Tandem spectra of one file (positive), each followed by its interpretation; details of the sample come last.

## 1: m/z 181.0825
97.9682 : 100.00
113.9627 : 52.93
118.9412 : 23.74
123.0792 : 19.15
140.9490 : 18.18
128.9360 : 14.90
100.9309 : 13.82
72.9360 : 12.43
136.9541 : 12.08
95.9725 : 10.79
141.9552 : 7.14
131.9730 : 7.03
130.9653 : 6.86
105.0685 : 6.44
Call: Reads as inorganic or metal-containing ion. Observed at 13.4 min.

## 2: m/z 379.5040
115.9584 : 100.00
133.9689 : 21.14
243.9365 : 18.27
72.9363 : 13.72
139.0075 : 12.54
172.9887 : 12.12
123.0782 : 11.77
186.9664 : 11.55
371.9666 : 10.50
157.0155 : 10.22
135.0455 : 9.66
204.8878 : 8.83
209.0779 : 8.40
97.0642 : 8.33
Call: Reads as inorganic or metal-containing ion. Observed at 13.3 min.

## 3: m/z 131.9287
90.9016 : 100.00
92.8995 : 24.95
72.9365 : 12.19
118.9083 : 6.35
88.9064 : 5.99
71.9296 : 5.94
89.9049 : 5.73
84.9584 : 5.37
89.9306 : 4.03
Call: Reads as inorganic or metal-containing ion. Observed at 13.3 min.

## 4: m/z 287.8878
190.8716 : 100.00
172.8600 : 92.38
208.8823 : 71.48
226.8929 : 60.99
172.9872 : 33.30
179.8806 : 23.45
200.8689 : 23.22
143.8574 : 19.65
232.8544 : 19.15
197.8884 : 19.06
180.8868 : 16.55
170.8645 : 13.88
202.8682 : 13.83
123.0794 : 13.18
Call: Reads as inorganic or metal-containing ion. Observed at 13.3 min.

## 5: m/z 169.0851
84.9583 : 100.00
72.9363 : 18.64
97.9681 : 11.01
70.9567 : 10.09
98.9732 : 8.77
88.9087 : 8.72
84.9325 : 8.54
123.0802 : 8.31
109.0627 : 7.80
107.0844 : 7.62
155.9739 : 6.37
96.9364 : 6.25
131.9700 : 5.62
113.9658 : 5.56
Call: Tentative composition C9H13O3+. This scan alone may not settle the call. Some main peaks are unassigned, so the spectrum may be mixed. Observed at 13.3 min.

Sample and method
Organism listed for the study: Homo sapiens
Instrument: maXis
Study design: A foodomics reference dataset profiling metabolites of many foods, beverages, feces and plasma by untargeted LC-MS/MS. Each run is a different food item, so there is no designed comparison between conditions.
Extract: ethanol
Method: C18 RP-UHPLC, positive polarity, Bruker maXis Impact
Data set: CIAO C18-LC-MS/MS Positive Polarity
